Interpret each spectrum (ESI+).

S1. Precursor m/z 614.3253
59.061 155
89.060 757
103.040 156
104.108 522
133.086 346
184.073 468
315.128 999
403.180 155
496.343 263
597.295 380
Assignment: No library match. Tentative formulas, best first: C29H48N3O11+ (score 0.12, explains 93%). Small ions: 104.108 C5H14NO+, 103.040 C4H7O3+, 89.060 C4H9O2+, 59.061 C2H7N2+. Observed at 233 s.

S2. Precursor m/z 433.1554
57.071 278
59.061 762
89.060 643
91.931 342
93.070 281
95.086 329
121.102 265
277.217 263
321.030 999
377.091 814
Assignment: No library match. No formula scored well. Small ions: 121.102 C9H13+, 95.086 C7H11+, 93.070 C7H9+, 89.060 C4H9O2+, 59.061 C2H7N2+, 57.071 C4H9+. Observed at 233 s.

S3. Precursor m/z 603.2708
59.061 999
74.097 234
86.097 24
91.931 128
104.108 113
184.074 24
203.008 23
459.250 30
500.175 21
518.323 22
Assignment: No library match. No formula scored well. Small ions: 104.108 C5H14NO+, 74.097 C4H12N+, 59.061 C2H7N2+. Observed at 234 s.

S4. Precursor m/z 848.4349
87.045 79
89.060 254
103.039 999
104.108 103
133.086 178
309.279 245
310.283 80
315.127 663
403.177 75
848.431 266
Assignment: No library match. No formula scored well. Small ions: 104.108 C5H14NO+, 103.039 C4H7O3+, 89.060 C4H9O2+, 87.045 C4H7O2+. Observed at 234 s.

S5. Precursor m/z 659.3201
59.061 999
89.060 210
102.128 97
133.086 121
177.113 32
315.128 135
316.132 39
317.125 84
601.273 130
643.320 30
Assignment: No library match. No formula scored well. Small ions: 102.128 C6H16N+, 89.060 C4H9O2+, 59.061 C2H7N2+. Observed at 235 s.

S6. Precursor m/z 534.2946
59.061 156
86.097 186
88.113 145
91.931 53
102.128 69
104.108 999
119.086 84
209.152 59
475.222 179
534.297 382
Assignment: Likely the lipid LPC 16:0 (C24H50NO7P, [M+K]+). Observed at 236 s.
Peaks: m/z 86.097 C5H12N+ | m/z 88.113 C5H14N+ | m/z 102.128 C6H16N+ | m/z 104.108 C5H14NO+ | m/z 119.086 C9H11+ | m/z 475.222 C21H41KO7P+ (loss of C3H9N) | m/z 534.297 C24H50KNO7P+ (precursor)

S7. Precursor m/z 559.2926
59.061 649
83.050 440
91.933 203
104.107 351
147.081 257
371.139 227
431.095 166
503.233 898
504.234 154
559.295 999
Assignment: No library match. No formula scored well. Losses from the precursor: C4H8 to 503.233. Small ions: 104.107 C5H14NO+, 83.050 C5H7O+, 59.061 C2H7N2+. Observed at 237 s.

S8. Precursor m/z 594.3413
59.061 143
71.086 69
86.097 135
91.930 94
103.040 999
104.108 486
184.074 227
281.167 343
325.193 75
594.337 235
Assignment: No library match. Tentative formulas, best first: C28H53NO10P+ (score 0.44, explains 87%). Small ions: 104.108 C5H14NO+, 103.040 C4H7O3+, 86.097 C5H12N+, 71.086 C5H11+, 59.061 C2H7N2+. Observed at 237 s.

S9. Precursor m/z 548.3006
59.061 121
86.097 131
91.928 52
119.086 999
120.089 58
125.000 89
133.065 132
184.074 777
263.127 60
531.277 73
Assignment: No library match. Tentative formulas, best first: C23H40F2N7O6+ (score 0.46, explains 93%). Small ions: 119.086 C9H11+, 86.097 C5H12N+, 59.061 C2H7N2+. Observed at 237 s.

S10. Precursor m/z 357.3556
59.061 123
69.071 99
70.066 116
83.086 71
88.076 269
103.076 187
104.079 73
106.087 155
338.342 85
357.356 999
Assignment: Tentative composition C22H46NO2+. The selected precursor is its M+1 isotope peak. Observed at 238 s.

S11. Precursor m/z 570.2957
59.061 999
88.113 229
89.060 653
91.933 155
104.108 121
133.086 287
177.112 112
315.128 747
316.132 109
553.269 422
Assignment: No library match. No formula scored well. Losses from the precursor: NH3 to 553.269. Small ions: 104.108 C5H14NO+, 89.060 C4H9O2+, 88.113 C5H14N+, 59.061 C2H7N2+. Observed at 238 s.

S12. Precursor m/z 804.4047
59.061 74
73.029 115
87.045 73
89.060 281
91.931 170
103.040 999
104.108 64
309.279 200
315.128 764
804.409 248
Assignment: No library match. No formula scored well. Small ions: 104.108 C5H14NO+, 103.040 C4H7O3+, 89.060 C4H9O2+, 87.045 C4H7O2+, 73.029 C3H5O2+, 59.061 C2H7N2+. Observed at 238 s.

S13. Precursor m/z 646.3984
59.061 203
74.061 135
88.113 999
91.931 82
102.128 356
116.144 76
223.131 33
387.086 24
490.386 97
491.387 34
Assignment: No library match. No formula scored well. Small ions: 116.144 C7H18N+, 102.128 C6H16N+, 88.113 C5H14N+, 74.061 C3H8NO+, 59.061 C2H7N2+. Observed at 238 s.

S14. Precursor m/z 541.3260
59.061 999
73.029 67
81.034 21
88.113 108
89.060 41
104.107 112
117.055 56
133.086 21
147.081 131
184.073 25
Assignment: Tentative composition C27H51NaO7P+. This ion alone may not settle the call. Some main peaks are unassigned, so the spectrum may be mixed. Observed at 239 s.

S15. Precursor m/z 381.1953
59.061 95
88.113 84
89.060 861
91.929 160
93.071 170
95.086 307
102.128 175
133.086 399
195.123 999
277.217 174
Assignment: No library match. No formula scored well. Small ions: 102.128 C6H16N+, 95.086 C7H11+, 93.071 C7H9+, 89.060 C4H9O2+, 88.113 C5H14N+, 59.061 C2H7N2+. Observed at 240 s.

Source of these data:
Source: Homo sapiens
Instrument: Q-Exactive
Study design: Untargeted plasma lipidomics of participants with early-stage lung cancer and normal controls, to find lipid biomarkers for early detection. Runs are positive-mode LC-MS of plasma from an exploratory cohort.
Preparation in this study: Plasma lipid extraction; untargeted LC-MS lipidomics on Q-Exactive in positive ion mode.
Method: positive mode LC-MS, Q-Exactive
Material: plasma
Clinical group: early-stage lung cancer
Dataset: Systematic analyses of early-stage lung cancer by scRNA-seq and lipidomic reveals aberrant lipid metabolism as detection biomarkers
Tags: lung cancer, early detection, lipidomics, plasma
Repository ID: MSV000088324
